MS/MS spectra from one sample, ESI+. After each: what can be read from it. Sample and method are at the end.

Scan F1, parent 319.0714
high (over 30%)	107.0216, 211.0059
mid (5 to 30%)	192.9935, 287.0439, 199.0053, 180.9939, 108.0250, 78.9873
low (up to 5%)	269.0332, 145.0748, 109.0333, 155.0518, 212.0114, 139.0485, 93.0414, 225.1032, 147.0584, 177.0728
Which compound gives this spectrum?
Neutral losses: CH4O to 287.0439. Formula candidates: C10H15N4O6S+ 0.22. tR 2.7 min.

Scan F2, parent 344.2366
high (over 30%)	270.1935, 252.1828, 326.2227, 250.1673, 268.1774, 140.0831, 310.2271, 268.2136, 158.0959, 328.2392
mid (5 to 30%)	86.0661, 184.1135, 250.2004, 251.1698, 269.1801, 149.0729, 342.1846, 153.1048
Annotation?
Unknown. tR 2.9 min.

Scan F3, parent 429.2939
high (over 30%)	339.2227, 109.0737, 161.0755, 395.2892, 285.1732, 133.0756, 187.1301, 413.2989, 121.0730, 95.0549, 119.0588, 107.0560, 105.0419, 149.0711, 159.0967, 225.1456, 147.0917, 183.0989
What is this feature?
Low-mass fragments fit 147.0917 C9H11N2+, 133.0756 C8H9N2+. tR 3.5 min.

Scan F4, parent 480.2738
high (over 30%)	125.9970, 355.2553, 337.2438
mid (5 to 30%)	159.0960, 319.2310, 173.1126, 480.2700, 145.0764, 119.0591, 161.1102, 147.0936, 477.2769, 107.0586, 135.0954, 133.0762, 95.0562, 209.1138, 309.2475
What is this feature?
Low-mass fragments fit 145.0764 C9H9N2+, 133.0762 C8H9N2+. tR 3.7 min.

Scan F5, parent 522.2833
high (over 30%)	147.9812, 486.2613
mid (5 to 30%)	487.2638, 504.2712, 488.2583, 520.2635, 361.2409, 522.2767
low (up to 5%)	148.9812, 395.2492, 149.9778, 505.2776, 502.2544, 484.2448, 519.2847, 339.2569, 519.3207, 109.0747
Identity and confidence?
Neutral losses: H2O to 504.2712, 2 H2O to 486.2613. tR 3.9 min.

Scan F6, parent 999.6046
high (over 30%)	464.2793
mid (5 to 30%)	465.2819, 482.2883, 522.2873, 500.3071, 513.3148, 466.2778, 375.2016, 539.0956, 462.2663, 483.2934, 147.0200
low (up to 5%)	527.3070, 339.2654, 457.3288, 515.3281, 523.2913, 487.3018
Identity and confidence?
Tentative composition C52H91N2O12S2+. tR 3.9 min.
Peak assignments: m/z 515.3281 C33H43N2O3+ | m/z 482.2883 C33H40NS+ | m/z 466.2778 C29H40NO2S+ | m/z 464.2793 C29H38NO4+ | m/z 462.2663 C26H40NO4S+ | m/z 457.3288 C25H49N2OS2+

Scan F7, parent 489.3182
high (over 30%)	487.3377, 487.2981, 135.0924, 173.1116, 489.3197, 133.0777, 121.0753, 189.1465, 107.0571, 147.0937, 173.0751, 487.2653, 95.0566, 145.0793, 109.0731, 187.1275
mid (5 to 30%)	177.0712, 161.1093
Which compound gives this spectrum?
No annotation. tR 4.2 min.

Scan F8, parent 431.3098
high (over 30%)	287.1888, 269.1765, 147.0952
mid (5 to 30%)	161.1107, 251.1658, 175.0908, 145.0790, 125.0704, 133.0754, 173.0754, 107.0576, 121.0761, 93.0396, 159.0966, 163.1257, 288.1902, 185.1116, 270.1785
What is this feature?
Low-mass fragments fit 121.0761 C7H9N2+. tR 4.3 min.

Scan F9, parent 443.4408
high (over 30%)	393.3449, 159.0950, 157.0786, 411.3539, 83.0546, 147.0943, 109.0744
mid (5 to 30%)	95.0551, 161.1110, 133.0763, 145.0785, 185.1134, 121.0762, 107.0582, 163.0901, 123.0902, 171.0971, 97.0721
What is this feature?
Low-mass fragments fit 133.0763 C8H9N2+, 121.0762 C7H9N2+. tR 7.0 min.

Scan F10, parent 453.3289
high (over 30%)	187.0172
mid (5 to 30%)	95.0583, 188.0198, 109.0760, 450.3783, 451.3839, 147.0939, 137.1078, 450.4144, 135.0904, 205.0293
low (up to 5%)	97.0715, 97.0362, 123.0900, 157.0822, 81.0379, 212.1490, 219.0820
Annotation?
Low-mass fragments fit 137.1078 C8H13N2+, 109.0760 C6H9N2+. tR 7.5 min.

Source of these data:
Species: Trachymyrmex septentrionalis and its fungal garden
MS platform: impact HD
Latitude and longitude as deposited: 39.72 N, 74.69 W
Chamber: top
Material: fungus garden
Extract: dichloromethane:methanol 2:1
Project: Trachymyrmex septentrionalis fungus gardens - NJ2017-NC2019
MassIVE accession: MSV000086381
